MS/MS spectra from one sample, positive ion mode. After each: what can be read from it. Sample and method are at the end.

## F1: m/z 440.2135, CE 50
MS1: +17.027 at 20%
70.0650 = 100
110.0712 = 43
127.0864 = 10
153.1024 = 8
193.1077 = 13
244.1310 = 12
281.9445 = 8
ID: Candidate ion formulas, none certain: C19H30N5O7+ (91% of fragment height). Low-mass fragments fit 153.1024 C8H13N2O+, 127.0864 C6H11N2O+, 110.0712 C5H8N3+, 70.0650 C4H8N+. Possible markers: 110.0712 (histidine immonium), 70.0650 (proline immonium). It comes off at 8.0 min.

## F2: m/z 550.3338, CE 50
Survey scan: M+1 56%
70.0651 = 100 C4H8N+
72.0811 = 50 C4H10N+
86.0965 = 61 C5H12N+
92.9061 = 25
253.1668 = 50 C14H23NO3+•
400.6562 = 22
ID: C26H44N7O6+; most likely C26H43N7O6 as [M+H]+. No structure assigned. It comes off at 8.0 min.
Structure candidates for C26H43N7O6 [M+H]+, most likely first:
- CC(C)CC(N)C(=O)NC(CCCNC(=N)N)C(=O)NC(C(=O)NC(Cc1ccc(O)cc1)C(=O)O)C(C)C (in silico) 8%
- CCC(C)C(N)C(=O)NC(CCCNC(=N)N)C(=O)NC(C(=O)NC(Cc1ccc(O)cc1)C(=O)O)C(C)C (in silico) 6%
- something else 86%

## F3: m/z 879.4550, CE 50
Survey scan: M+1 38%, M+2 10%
127.0866 = 84 C6H11N2O+
155.0815 = 46 C7H11N2O2+
171.0764 = 15 C7H11N2O3+
183.1494 = 25 C10H19N2O+
187.1076 = 67 C8H15N2O3+
244.1299 = 11
268.1292 = 12 C12H18N3O4+
357.1763 = 32 C15H25N4O6+
454.2296 = 100
511.2500 = 24
ID: Best ion formula, uncertain: C39H63N10O13+. It comes off at 8.0 min.

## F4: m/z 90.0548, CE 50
43.2801 = 4
44.0494 = 100 C2H6N+ loss of CH2O2
54.2684 = 4
56.3536 = 3
64.1842 = 3
72.0806 = 9
ID: Tentatively Alanine, CC(N)C(=O)O (C3H7NO2, [M+H]+). Likely class: Carboxylic acids and derivatives. It comes off at 8.0 min.
Structure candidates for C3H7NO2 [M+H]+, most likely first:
- Alanine, CC(N)C(=O)O 51%
- Sarcosine, CNCC(=O)O 13%
- something else 36%

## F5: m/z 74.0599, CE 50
42.0148 = 5
53.8994 = 5
56.0494 = 81 C3H6N+ loss of H2O
57.0334 = 41 C3H5O+ loss of NH3
70.2172 = 5
74.0600 = 100 precursor
ID: Composition C3H8NO+; not identified further. It comes off at 8.0 min.
Structure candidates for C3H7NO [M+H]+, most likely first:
- 2-aminoprop-2-en-1-ol, C=C(N)CO 8%
- Propanamide, CCC(N)=O 7%
- N-Methylacetamide, CNC(C)=O 6%
- Aminoacetone, CC(=O)CN 5%
- 3-aminoprop-2-en-1-ol, NC=CCO 3%
- something else 71%

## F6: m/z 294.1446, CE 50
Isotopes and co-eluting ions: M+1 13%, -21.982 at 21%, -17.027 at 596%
75.0169 = 4
84.0443 = 22 C4H6NO+
103.0547 = 8 C8H7+
120.0807 = 100 C8H10N+
130.0500 = 29 C5H8NO3+
130.0869 = 5 C6H12NO2+
147.0765 = 13 C5H11N2O3+
ID: Likely Phe-Gln, NC(=O)CCC(NC(=O)C(N)Cc1ccccc1)C(=O)O or a close isomer (C14H19N3O4, [M+H]+). Likely class: Carboxylic acids and derivatives. It comes off at 8.0 min.
Structure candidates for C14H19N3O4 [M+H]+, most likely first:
- Phe-Gln, NC(=O)CCC(NC(=O)C(N)Cc1ccccc1)C(=O)O 72%
- something else 28%

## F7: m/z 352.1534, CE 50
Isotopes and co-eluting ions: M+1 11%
56.0497 = 35 C3H6N+
70.0652 = 36 C4H8N+
74.0602 = 59 C3H8NO+
110.0713 = 100 C5H8N3+
112.0760 = 20
127.0866 = 39 C6H11N2O+
130.0868 = 52 C6H12NO2+
156.0764 = 37 C6H10N3O2+
157.0979 = 36 C7H13N2O2+
197.0921 = 26 C9H13N2O3+
ID: Tentatively Thr-Thr-Met, CSCCC(NC(=O)C(NC(=O)C(N)C(C)O)C(C)O)C(=O)O or a related isomer (C13H25N3O6S, [M+H]+). It comes off at 8.0 min.
Structure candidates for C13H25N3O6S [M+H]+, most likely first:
- Thr-Thr-Met, CSCCC(NC(=O)C(NC(=O)C(N)C(C)O)C(C)O)C(=O)O 44%
- something else 56%

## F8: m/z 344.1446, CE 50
70.0650 = 100 C4H8N+
72.0807 = 8 C4H10N+
84.0442 = 5 C4H6NO+
86.0962 = 3
99.0916 = 4
127.0865 = 8 C6H11N2O+
148.0603 = 3
169.1336 = 8 C9H17N2O+
197.0927 = 5 C9H13N2O3+
199.1075 = 6 C9H15N2O3+
ID: C14H22N3O7+; most likely C14H21N3O7 as [M+H]+. No structure assigned. A better scan would help confirm this. The spectrum may be mixed. It comes off at 8.0 min.

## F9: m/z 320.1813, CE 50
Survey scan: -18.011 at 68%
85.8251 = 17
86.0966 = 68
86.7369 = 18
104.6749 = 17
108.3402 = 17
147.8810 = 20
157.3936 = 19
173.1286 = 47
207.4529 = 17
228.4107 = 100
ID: Composition C13H26N3O6+; not identified further. A better scan would help confirm this. Much of the strong signal is not assigned to this ion. It comes off at 8.0 min.

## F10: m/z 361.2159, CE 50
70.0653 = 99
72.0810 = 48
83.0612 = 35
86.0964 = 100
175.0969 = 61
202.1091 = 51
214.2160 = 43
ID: C16H30N3O6+; most likely C16H29N3O6 as [M+H]+. No structure assigned. What was isolated is the M+1 isotope of that ion. The spectrum may be mixed. It comes off at 8.0 min.

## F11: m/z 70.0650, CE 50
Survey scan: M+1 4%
41.0386 = 1 C3H5+ loss of CH3N
43.0542 = 1 C3H7+ loss of HCN
68.0493 = 1
70.0651 = 100 precursor
ID: Composition C4H8N+; not identified further. Possibly formed in the source. It comes off at 8.0 min.

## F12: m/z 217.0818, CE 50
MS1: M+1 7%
55.0543 = 5 C4H7+
56.0495 = 7 C3H6N+
60.0443 = 50 C2H6NO+
70.0650 = 9 C4H8N+
72.0807 = 34 C4H10N+
84.0443 = 100 C4H6NO+
88.0393 = 8 C3H6NO2+
106.0498 = 49 C3H8NO3+
116.0344 = 6 C4H6NO3+
126.0546 = 9 C6H8NO2+ loss of C2H5NO3
ID: Tentatively O=C1CCC(C(=O)NC(CO)C(=O)O)N1 or a related isomer (C8H12N2O5, [M+H]+). Likely class: Carboxylic acids and derivatives. It comes off at 8.0 min.
Structure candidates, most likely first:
- O=C1CCC(C(=O)NC(CO)C(=O)O)N1 as [M+H]+ 35%
- H-glu-ser-oh, NC(CCC(=O)O)C(=O)NC(CO)C(=O)O as [M+H-H2O]+ 9%
- something else 56%

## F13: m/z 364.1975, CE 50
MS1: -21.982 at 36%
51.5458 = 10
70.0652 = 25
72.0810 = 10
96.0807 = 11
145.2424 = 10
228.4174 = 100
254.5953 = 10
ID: Best ion formula, uncertain: C17H26N5O4+. Much of the strong signal is not assigned to this ion. It comes off at 8.0 min.

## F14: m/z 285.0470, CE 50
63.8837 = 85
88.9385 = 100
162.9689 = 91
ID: Best ion formula, uncertain: C10H13N4O2S2+. Much of the strong signal is not assigned to this ion. It comes off at 8.1 min.

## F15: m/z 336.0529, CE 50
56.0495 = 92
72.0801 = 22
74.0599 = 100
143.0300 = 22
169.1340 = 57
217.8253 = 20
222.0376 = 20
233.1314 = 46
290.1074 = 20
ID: Low-mass fragments fit 74.0599 C3H8NO+, 56.0495 C3H6N+. It comes off at 8.1 min.

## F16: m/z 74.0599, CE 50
56.0494 = 83 C3H6N+ loss of H2O
57.0334 = 43 C3H5O+ loss of NH3
63.7692 = 4
74.0600 = 100 precursor
ID: Composition C3H8NO+; not identified further. Possibly formed in the source. It comes off at 8.1 min.

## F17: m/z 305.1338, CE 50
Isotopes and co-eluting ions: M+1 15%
61.0286 = 23 C2H5O2+
107.0605 = 23 C6H7N2+
123.0552 = 23 C6H7N2O+
137.0706 = 48 C7H9N2O+
149.0707 = 34 C8H9N2O+
191.0818 = 47 C10H11N2O2+
209.0925 = 36 C10H13N2O3+ loss of C2H8O4
227.1030 = 100 C10H15N2O4+ loss of C2H6O3
287.1239 = 33 C12H19N2O6+ loss of H2O
305.1332 = 24 precursor
ID: Likely Deoxyfructosazine, OCC(O)C(O)Cc1cnc(C(O)C(O)C(O)CO)cn1 or a close isomer (C12H20N2O7, [M+H]+). It comes off at 8.1 min.
Structure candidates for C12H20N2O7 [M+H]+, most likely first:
- Deoxyfructosazine, OCC(O)C(O)Cc1cnc(C(O)C(O)C(O)CO)cn1 31%
- OCC(O)C(O)Cc1cncc(C(O)C(O)C(O)CO)n1 11%
- something else 58%

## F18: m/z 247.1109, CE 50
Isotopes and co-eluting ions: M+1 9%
70.0650 = 100 C4H8N+
72.0809 = 5 C4H10N+
86.0967 = 4 C5H12N+
130.0655 = 4 C9H8N+
158.0605 = 6
189.1027 = 2
201.1030 = 4
216.1868 = 2
ID: Likely Methionylproline, CSCCC(N)C(=O)N1CCCC1C(=O)O or a close isomer (C10H18N2O3S, [M+H]+). Likely class: Carboxylic acids and derivatives. It comes off at 8.1 min.
Structure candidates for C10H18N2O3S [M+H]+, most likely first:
- Methionylproline, CSCCC(N)C(=O)N1CCCC1C(=O)O 71%
- Prolyl-Methionine, CSCCC(NC(=O)C1CCCN1)C(=O)O 4%
- something else 25%

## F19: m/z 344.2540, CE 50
70.0650 = 100 C4H8N+
72.0807 = 10 C4H10N+
84.0446 = 4 C4H6NO+
86.0963 = 10 C5H12N+
102.0553 = 3
127.0868 = 3
169.1333 = 12 C9H17N2O+
197.0924 = 3
199.1084 = 5 C9H15N2O3+
247.1286 = 3
ID: Best ion formula, uncertain: C17H34N3O4+. The spectrum may be mixed. It comes off at 8.1 min.

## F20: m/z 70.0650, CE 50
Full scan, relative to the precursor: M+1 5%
41.0385 = 1 C3H5+ loss of CH3N
43.0541 = 1 C3H7+ loss of HCN
68.0493 = 1
70.0650 = 100 precursor
ID: Composition C4H8N+; not identified further. Possibly formed in the source. It comes off at 8.1 min.

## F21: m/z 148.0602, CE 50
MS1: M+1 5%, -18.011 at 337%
56.0495 = 8 C3H6N+ loss of C2H4O4
67.0542 = 6
74.0059 = 5
74.0238 = 8 C2H4NO2+ loss of C3H6O2
84.0442 = 100 C4H6NO+ loss of CH2O2 + H2O
84.0808 = 11
85.0646 = 31
102.0549 = 19 C4H8NO2+ loss of CH2O2
102.0911 = 11
130.0497 = 10 C5H8NO3+ loss of H2O
ID: Tentatively glutamic acid, NC(CCC(=O)O)C(=O)O (C5H9NO4, [M+H]+). Likely class: Carboxylic acids and derivatives. It comes off at 8.1 min.
Structure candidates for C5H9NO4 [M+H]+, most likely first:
- glutamic acid, NC(CCC(=O)O)C(=O)O 56%
- 4-Hydroxyglutamate semialdehyde, NC(CC(O)C=O)C(=O)O 8%
- threo-beta-Methylaspartic acid, CC(C(=O)O)C(N)C(=O)O 6%
- 5-amino-5-hydroxy-4-oxopentanoic acid, NC(O)C(=O)CCC(=O)O 4%
- something else 26%

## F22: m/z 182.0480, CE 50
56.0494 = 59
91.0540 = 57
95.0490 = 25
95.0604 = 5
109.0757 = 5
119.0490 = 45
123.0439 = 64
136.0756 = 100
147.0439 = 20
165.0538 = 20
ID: Best ion formula, uncertain: C5H12NO4S+. Much of the strong signal is not assigned to this ion. The spectrum may be mixed. It comes off at 8.1 min.

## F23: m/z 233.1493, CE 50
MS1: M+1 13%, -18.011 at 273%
56.0494 = 22 C3H6N+
57.0335 = 4 C3H5O+
58.0651 = 3
69.0699 = 4
74.0599 = 100 C3H8NO+
84.0443 = 3
86.0964 = 58 C5H12N+
101.0711 = 4
132.1021 = 10 C6H14NO2+
187.1444 = 6 C9H19N2O2+ loss of CH2O2
ID: C10H21N2O4+; most likely C10H20N2O4 as [M+H]+. No structure assigned. Likely class: Carboxylic acids and derivatives. It comes off at 8.1 min.
Structure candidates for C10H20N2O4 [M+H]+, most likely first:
- Threonylleucine, CC(C)CC(NC(=O)C(N)C(C)O)C(=O)O 30%
- Thr-Ile, CCC(C)C(NC(=O)C(N)C(C)O)C(=O)O 10%
- something else 60%

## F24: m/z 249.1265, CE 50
55.0542 = 15 C4H7+
56.0495 = 14 C3H6N+
61.0107 = 8 C2H5S+
70.0651 = 24 C4H8N+
72.0807 = 100 C4H10N+
108.0564 = 7
ID: Likely CSCCC(NC(=O)C(N)C(C)C)C(=O)O or a close isomer (C10H20N2O3S, [M+H]+). Likely class: Carboxylic acids and derivatives. It comes off at 8.1 min.
Structure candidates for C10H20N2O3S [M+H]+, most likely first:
- CSCCC(NC(=O)C(N)C(C)C)C(=O)O 77%
- something else 23%

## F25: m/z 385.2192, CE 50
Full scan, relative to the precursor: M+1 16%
60.0558 = 12
70.0650 = 100 C4H8N+
72.0807 = 75 C4H10N+
84.0445 = 12 C4H6NO+
116.0707 = 23 C5H10NO2+
158.0927 = 36 C6H12N3O2+
175.1196 = 23 C6H15N4O2+
183.1130 = 35 C9H15N2O2+
378.8838 = 10
385.2197 = 36 precursor
ID: Likely PyroGlu-Val-Arg, CC(C)C(NC(=O)C1CCC(=O)N1)C(=O)NC(CCCN=C(N)N)C(=O)O or a close isomer (C16H28N6O5, [M+H]+). Likely class: Polypeptides. It comes off at 8.2 min.
Structure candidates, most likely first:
- PyroGlu-Val-Arg, CC(C)C(NC(=O)C1CCC(=O)N1)C(=O)NC(CCCN=C(N)N)C(=O)O as [M+H]+ 70%
- glutamylvalylarginine, CC(C)C(NC(=O)C(N)CCC(=O)O)C(=O)NC(CCCN=C(N)N)C(=O)O as [M+H-H2O]+ 3%
- something else 27%

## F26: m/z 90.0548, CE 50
44.0494 = 100 C2H6N+ loss of CH2O2
47.5323 = 5
53.4233 = 5
69.5331 = 5
72.0809 = 9
ID: Tentatively Alanine, CC(N)C(=O)O (C3H7NO2, [M+H]+). Likely class: Carboxylic acids and derivatives. It comes off at 8.2 min.
Structure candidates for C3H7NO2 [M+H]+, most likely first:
- Alanine, CC(N)C(=O)O 51%
- Sarcosine, CNCC(=O)O 13%
- something else 36%

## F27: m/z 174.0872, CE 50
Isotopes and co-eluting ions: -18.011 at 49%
60.0555 = 15
70.0649 = 100 C4H8N+
71.0492 = 25 C4H7O+
84.0809 = 10 C5H10N+ loss of CH2N2O3
93.0698 = 8
114.0550 = 91 C5H8NO2+ loss of CH4N2O
115.0400 = 9
146.9877 = 9
164.0627 = 9
174.0886 = 15 precursor
ID: Tentatively 2-oxoarginine, N=C(N)NCCCC(=O)C(=O)O (C6H11N3O3, [M+H]+). Likely class: Carboxylic acids and derivatives. It comes off at 8.2 min.
Structure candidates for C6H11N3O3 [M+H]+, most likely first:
- 2-oxoarginine, N=C(N)NCCCC(=O)C(=O)O 69%
- something else 31%

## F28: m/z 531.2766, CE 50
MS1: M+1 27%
68.0492 = 12 C4H6N+
70.0651 = 20 C4H8N+
74.0601 = 27 C3H8NO+
86.0600 = 100 C4H8NO+
86.0964 = 19 C5H12N+
143.0814 = 34 C6H11N2O2+
171.0763 = 30 C7H11N2O3+
173.0919 = 15 C7H13N2O3+
272.1255 = 20
343.1605 = 17 C14H23N4O6+
ID: C22H39N6O9+; most likely C22H38N6O9 as [M+H]+. No structure assigned. It comes off at 8.2 min.

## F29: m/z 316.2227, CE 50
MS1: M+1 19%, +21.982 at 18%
70.0648 = 8 C4H8N+
72.0808 = 100 C4H10N+
84.0810 = 8 C5H10N+
86.0964 = 11 C5H12N+
171.1497 = 11 C9H19N2O+
196.2167 = 9
207.0730 = 8
220.0494 = 9
ID: Likely CC(C)C(N)C(=O)NC(C(=O)NC(C(=O)O)C(C)C)C(C)C or a close isomer (C15H29N3O4, [M+H]+). Likely class: Polypeptides. It comes off at 8.2 min.
Structure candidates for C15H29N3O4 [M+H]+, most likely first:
- CC(C)C(N)C(=O)NC(C(=O)NC(C(=O)O)C(C)C)C(C)C 74%
- something else 26%

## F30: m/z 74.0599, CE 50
54.2339 = 6
56.0493 = 74 C3H6N+ loss of H2O
57.0334 = 47 C3H5O+ loss of NH3
74.0599 = 100 precursor
ID: Composition C3H8NO+; not identified further. Possibly formed in the source. It comes off at 8.2 min.

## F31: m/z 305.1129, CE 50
70.0650 = 25 C4H8N+
91.0542 = 20 C7H7+
130.0648 = 54 C9H8N+
132.0444 = 30 C8H6NO+
137.0708 = 23 C7H9N2O+
149.0706 = 19 C8H9N2O+
158.0599 = 100 C10H8NO+
175.0866 = 23 C10H11N2O+
227.1021 = 28
241.0979 = 50
ID: C15H17N2O5+; most likely C15H16N2O5 as [M+H]+. No structure assigned. The spectrum may be mixed. It comes off at 8.2 min.

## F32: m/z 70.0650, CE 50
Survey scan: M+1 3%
41.0385 = 1 C3H5+ loss of CH3N
43.0541 = 1 C3H7+ loss of HCN
68.0493 = 1
70.0650 = 100 precursor
ID: Composition C4H8N+; not identified further. Possibly formed in the source. It comes off at 8.2 min.

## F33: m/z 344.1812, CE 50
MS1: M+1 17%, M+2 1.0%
70.0650 = 100 C4H8N+
72.0806 = 11 C4H10N+
86.0962 = 5 C5H12N+
148.0605 = 2
169.1334 = 18 C9H17N2O+
247.1280 = 3
ID: Likely Pro-Val-Glu, CC(C)C(NC(=O)C1CCCN1)C(=O)NC(CCC(=O)O)C(=O)O or a close isomer (C15H25N3O6, [M+H]+). It comes off at 8.2 min.
Structure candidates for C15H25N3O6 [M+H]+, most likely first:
- Pro-Val-Glu, CC(C)C(NC(=O)C1CCCN1)C(=O)NC(CCC(=O)O)C(=O)O 73%
- something else 27%

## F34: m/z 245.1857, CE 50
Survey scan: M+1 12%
58.0651 = 4
69.0697 = 8 C5H9+
70.0650 = 15 C4H8N+
74.0236 = 9 C2H4NO2+
84.0443 = 42 C4H6NO+
86.0963 = 100 C5H12N+
88.0393 = 12 C3H6NO2+
98.0600 = 6 C5H8NO+
98.0967 = 5 C6H12N+
134.0446 = 15
ID: Tentatively H-Leu-Ile-OH, CCC(C)C(NC(=O)C(N)CC(C)C)C(=O)O or a related isomer (C12H24N2O3, [M+H]+). Likely class: Carboxylic acids and derivatives. It comes off at 8.2 min.

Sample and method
Organism or sample type: Escherichia coli
Acquired on: Thermo Orbitrap Exploris 240
Sample metadata: material: culture supernatant; strain: clinical isolate; time: 4 h; treatment: untreated growth control
Study: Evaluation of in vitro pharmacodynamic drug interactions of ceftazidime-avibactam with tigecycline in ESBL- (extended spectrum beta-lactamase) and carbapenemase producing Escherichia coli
